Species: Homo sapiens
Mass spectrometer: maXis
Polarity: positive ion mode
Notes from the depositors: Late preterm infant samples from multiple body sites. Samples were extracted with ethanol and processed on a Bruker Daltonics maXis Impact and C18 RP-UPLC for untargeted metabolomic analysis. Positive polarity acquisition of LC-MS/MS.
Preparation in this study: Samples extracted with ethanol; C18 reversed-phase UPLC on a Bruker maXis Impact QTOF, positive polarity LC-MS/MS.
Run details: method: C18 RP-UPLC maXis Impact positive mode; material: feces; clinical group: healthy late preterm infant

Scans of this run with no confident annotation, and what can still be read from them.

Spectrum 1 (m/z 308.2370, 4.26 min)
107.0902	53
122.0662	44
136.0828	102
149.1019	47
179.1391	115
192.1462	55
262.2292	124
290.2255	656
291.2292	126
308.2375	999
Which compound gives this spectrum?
Mass differences fit H2O to 290.2255, CH2O2 to 262.2292. Candidate ion formulas, none certain: C17H30N3O2+ (score 0.14, explains 41%). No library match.

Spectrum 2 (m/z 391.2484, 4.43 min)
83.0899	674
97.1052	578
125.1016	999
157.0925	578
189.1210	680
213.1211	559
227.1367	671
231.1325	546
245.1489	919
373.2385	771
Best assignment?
Best ion formula, uncertain: C21H36NaO5+. Another ion of the same compound would help confirm this. Much of the strong signal is not assigned to this ion.

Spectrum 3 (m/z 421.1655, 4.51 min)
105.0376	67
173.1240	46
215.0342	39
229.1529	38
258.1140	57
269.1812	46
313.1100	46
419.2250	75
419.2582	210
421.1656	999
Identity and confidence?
Best ion formula, uncertain: C23H26NaO6+. Another ion of the same compound would help confirm this.

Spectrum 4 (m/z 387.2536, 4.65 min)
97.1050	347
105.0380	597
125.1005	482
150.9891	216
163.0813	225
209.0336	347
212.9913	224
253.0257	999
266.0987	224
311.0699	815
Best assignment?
Ion formula C24H35O4+; adduct and structure open. This scan alone may not settle the call. Much of the strong signal is not assigned to this ion.

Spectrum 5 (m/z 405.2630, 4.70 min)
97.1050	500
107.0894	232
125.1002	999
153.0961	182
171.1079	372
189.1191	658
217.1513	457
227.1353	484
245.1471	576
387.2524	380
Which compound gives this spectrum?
Best ion formula, uncertain: C24H37O5+. This scan alone may not settle the call. Much of the strong signal is not assigned to this ion.

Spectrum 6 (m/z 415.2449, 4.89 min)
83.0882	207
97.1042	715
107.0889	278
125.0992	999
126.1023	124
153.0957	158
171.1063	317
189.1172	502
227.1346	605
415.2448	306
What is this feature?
Best ion formula, uncertain: C23H36NaO5+. Another ion of the same compound would help confirm this. Much of the strong signal is not assigned to this ion.

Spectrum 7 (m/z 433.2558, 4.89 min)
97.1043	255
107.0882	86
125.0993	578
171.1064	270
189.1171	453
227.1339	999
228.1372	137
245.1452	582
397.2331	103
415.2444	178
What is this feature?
Mass differences fit H2O to 415.2444, 2 H2O to 397.2331. Formula: undetermined. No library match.

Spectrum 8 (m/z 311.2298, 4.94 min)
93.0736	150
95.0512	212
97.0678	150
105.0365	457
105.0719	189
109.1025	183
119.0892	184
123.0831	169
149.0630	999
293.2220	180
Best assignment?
Mass differences fit H2O to 293.2220. Low-mass fragments fit 109.1025 C8H13+, 95.0512 C6H7O+. Formula: undetermined. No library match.

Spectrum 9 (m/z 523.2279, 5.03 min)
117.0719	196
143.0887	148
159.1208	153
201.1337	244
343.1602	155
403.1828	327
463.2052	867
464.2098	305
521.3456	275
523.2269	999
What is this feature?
Mass differences fit C2H4O2 to 463.2052, C6H12O6 to 343.1602. Formula: undetermined. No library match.

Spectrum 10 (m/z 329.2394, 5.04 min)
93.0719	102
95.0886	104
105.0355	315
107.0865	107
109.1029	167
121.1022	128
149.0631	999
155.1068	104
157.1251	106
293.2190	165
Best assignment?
Mass differences fit 2 H2O to 293.2190. Low-mass fragments fit 121.1022 C9H13+, 109.1029 C8H13+, 107.0865 C8H11+, 93.0719 C7H9+. Formula: undetermined. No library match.

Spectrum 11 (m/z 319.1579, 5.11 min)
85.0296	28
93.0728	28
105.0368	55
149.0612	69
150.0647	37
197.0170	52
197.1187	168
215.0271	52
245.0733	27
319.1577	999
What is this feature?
Low-mass fragments fit 85.0296 C4H5O2+. Formula: undetermined. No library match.

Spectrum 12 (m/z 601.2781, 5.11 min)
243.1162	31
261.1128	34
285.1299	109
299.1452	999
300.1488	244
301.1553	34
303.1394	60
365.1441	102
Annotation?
Candidate ion formulas, none certain: C29H46O11P+ (score 0.21, explains 97%). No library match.

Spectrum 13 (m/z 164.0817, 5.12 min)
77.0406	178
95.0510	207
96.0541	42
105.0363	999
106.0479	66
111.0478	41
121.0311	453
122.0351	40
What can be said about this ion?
Best ion formula, uncertain: C8H10N3O+. Much of the strong signal is not assigned to this ion.

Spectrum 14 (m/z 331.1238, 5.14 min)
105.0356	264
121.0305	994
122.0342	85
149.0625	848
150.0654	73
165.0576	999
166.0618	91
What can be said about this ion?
Candidate ion formulas, none certain: C16H19N4O2S+ (score 0.23, explains 100%). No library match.

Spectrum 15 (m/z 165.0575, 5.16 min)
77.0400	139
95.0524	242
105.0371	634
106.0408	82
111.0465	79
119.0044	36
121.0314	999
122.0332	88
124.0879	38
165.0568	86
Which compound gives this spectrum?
Mass differences fit C2H4O2 to 105.0371. Candidate ion formulas, none certain: C6H13O3S+ (score 0.18, explains 53%). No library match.

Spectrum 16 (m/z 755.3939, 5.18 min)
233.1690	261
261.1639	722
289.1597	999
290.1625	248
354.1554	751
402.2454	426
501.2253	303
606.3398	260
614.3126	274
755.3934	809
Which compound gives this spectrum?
Formula: undetermined. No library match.

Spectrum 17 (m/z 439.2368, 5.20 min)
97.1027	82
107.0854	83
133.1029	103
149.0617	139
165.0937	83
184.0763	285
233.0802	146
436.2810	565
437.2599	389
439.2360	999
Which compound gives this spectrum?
Low-mass fragments fit 97.1027 C7H13+. Formula: undetermined. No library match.

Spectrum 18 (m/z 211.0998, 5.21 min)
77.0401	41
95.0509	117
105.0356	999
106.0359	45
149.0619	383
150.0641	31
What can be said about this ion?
Candidate ion formulas, none certain: C8H19O4S+ (score 0.74, explains 81%). The first would be C8H18O4S as [M+H]+. If C8H19O4S+: assigned ions: 149.0619 C6H13O2S+, 95.0509 C6H7O+, 77.0401 C6H5+. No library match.

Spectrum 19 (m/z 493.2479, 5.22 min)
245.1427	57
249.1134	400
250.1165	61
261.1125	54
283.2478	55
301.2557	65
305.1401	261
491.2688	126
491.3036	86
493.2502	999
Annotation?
Formula: undetermined. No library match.

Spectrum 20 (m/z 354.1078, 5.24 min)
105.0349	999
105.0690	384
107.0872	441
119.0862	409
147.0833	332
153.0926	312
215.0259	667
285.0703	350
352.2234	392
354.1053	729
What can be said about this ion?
Candidate ion formulas, none certain: C16H18F2N3O2S+ (score 0.88, explains 86%). The first would be C16H17F2N3O2S as [M+H]+. If C16H18F2N3O2S+: fragment formulas: 153.0926 C9H13O2+, 105.0690 C8H9+. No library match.

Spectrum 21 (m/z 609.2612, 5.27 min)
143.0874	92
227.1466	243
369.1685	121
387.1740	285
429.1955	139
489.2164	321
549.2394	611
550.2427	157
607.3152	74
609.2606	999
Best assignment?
Mass differences fit C2H4O2 to 549.2394, C6H12O6 to 429.1955. Formula: undetermined. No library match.

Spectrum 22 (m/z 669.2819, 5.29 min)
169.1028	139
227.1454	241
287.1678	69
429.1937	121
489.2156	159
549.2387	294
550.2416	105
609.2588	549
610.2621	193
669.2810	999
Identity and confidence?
Best ion formula, uncertain: C30H46NaO15+. This scan alone may not settle the call. Confidence 0.68.
Annotated peaks: 669.2810: C30H46NaO15+ (precursor) | 549.2387: C28H37O11+ | 287.1678: C18H23O3+ | 227.1454: C16H19O+ | 169.1028: C13H13+

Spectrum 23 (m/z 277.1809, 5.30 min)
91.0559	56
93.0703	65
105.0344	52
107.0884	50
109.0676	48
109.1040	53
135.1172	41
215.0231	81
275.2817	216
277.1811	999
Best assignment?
Best ion formula, uncertain: C17H25O3+. This scan alone may not settle the call.

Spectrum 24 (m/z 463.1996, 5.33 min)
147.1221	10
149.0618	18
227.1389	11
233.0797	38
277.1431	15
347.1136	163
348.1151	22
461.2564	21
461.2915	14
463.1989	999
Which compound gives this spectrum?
Best ion formula, uncertain: C22H32NaO9+. This scan alone may not settle the call. Confidence 0.72.
Annotated peaks: 463.1989: C22H32NaO9+ (precursor) | 347.1136: C16H20NaO7+ | 227.1389: C14H20NaO+ | 149.0618: C9H9O2+

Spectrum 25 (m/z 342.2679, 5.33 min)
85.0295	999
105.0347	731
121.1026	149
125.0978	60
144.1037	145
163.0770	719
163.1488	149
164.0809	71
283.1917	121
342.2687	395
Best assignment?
A weak lead: CAR 12:1, C19H36NO4, [M]+. Confidence 0.61.
Annotated peaks: 283.1917: C16H27O4+ (C3H9N lost) | 163.1488: C12H19+ | 163.0770: C10H11O2+ | 144.1037: C7H14NO2+ | 125.0978: C8H13O+ | 121.1026: C9H13+ | 105.0347: C7H5O+ | 85.0295: C4H5O2+

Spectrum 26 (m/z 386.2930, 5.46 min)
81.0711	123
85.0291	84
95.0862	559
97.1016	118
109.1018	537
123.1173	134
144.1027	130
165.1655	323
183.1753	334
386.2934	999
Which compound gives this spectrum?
Ion C21H40NO5+, likely [M+H]+ of C21H39NO5; structure open. Confidence 0.84.
Annotated peaks: 386.2934: C21H40NO5+ (precursor) | 183.1753: C12H23O+ | 165.1655: C12H21+ | 144.1027: C7H14NO2+ | 123.1173: C9H15+ | 109.1018: C8H13+ | 97.1016: C7H13+ | 95.0862: C7H11+ | 85.0291: C4H5O2+ | 81.0711: C6H9+

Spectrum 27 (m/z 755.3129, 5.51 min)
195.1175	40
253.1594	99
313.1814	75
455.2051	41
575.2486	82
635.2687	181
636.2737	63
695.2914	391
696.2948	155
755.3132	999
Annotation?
Mass differences fit C2H4O2 to 695.2914, C6H12O6 to 575.2486. Formula: undetermined. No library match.

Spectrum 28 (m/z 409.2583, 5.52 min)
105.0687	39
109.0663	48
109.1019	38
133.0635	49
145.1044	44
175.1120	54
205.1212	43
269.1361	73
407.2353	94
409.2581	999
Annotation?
Best ion formula, uncertain: C23H37O6+. This scan alone may not settle the call. Confidence 0.72.
Annotated peaks: 409.2581: C23H37O6+ (precursor) | 269.1361: C14H21O5+ | 205.1212: C13H17O2+ | 175.1120: C12H15O+ | 133.0635: C9H9O+ | 109.1019: C8H13+ | 109.0663: C7H9O+ | 105.0687: C8H9+

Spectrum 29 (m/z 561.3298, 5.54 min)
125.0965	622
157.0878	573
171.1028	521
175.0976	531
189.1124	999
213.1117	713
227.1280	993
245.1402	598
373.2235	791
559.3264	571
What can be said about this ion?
Best ion formula, uncertain: C28H49O11+.
Annotated peaks: 373.2235: C19H33O7+ | 245.1402: C12H21O5+ | 227.1280: C12H19O4+ | 213.1117: C11H17O4+ | 189.1124: C9H17O4+ | 175.0976: C8H15O4+ | 171.1028: C9H15O3+ | 157.0878: C8H13O3+ | 125.0965: C8H13O+

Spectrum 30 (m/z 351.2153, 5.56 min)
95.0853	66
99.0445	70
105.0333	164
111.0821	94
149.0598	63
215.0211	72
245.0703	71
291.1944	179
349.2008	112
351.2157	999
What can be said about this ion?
Ion formula C20H31O5+; adduct and structure open. This scan alone may not settle the call. Confidence 0.95.
Annotated peaks: 351.2157: C20H31O5+ (precursor) | 291.1944: C18H27O3+ (C2H4O2 lost) | 149.0598: C9H9O2+ | 111.0821: C7H11O+ | 105.0333: C7H5O+ | 99.0445: C5H7O2+ | 95.0853: C7H11+

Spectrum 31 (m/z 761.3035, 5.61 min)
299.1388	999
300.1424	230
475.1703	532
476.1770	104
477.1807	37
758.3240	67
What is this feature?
Tentatively Bilirubin glucuronide, C=CC1=C(C)C(=Cc2[nH]c(Cc3[nH]c(C=C4NC(=O)C(C)=C4C=C)c(C)c3CCC(=O)O)c(CCC(=O)OC3OC(C(=O)O)C(O)C(O)C3O)c2C)NC1=O or a related isomer (C39H44N4O12, [M+H]+). Likely class: Tetrapyrroles and derivatives. Confidence 0.52.
Structure candidates for C39H44N4O12 [M+H]+, most likely first: Bilirubin glucuronide, C=CC1=C(C)C(=Cc2[nH]c(Cc3[nH]c(C=C4NC(=O)C(C)=C4C=C)c(C)c3CCC(=O)O)c(CCC(=O)OC3OC(C(=O)O)C(O)C(O)C3O)c2C)NC1=O (0.23) | mono(glucosyluronic acid)bilirubin, C=CC1=C(C)C(=Cc2[nH]c(Cc3[nH]c(C=C4NC(=O)C(C)=C4C=C)c(C)c3CCC(=O)OC3OC(C(=O)O)C(O)C(O)C3O)c(CCC(=O)O)c2C)NC1=O (0.21) | C=CC1=C(C)C(=Cc2[nH]c(Cc3[nH]c(C=C4NC(=O)C(C)=C4C=C)c(C)c3CCC(=O)O)c(CCC(=O)OC3C(O)C(O)OC(C(=O)O)C3O)c2C)NC1=O (0.03) | C=CC1=C(C)C(=Cc2[nH]c(Cc3[nH]c(C=C4NC(=O)C(C)=C4C=C)c(C)c3CCC(=O)O)c(CCC(=O)OC3C(O)OC(C(=O)O)C(O)C3O)c2C)NC1=O (0.03) | other (0.50)

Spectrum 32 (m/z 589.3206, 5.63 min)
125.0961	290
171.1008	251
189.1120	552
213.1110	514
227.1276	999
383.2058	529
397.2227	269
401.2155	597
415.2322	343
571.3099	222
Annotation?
Best ion formula, uncertain: C29H49O12+.
Annotated peaks: 571.3099: C29H47O11+ (H2O lost) | 415.2322: C21H35O8+ | 401.2155: C20H33O8+ | 397.2227: C21H33O7+ | 383.2058: C20H31O7+ | 227.1276: C12H19O4+ | 213.1110: C11H17O4+ | 189.1120: C9H17O4+ | 171.1008: C9H15O3+ | 125.0961: C8H13O+

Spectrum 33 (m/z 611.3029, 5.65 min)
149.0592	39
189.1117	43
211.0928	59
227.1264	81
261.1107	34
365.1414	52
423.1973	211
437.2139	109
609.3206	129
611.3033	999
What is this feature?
Best ion formula, uncertain: C29H48NaO12+.
Annotated peaks: 611.3033: C29H48NaO12+ (precursor) | 211.0928: C9H16NaO4+ | 189.1117: C9H17O4+

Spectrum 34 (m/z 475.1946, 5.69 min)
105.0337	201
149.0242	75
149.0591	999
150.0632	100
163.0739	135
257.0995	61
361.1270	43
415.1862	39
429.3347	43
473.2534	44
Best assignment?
Ion C25H31O9+, likely [M+H]+ of C25H30O9; structure open. Likely class: Benzene and substituted derivatives. Another ion of the same compound would help confirm this. Confidence 0.86.
Annotated peaks: 361.1270: C19H21O7+ | 163.0739: C10H11O2+ | 149.0591: C9H9O2+ | 149.0242: C8H5O3+ | 105.0337: C7H5O+
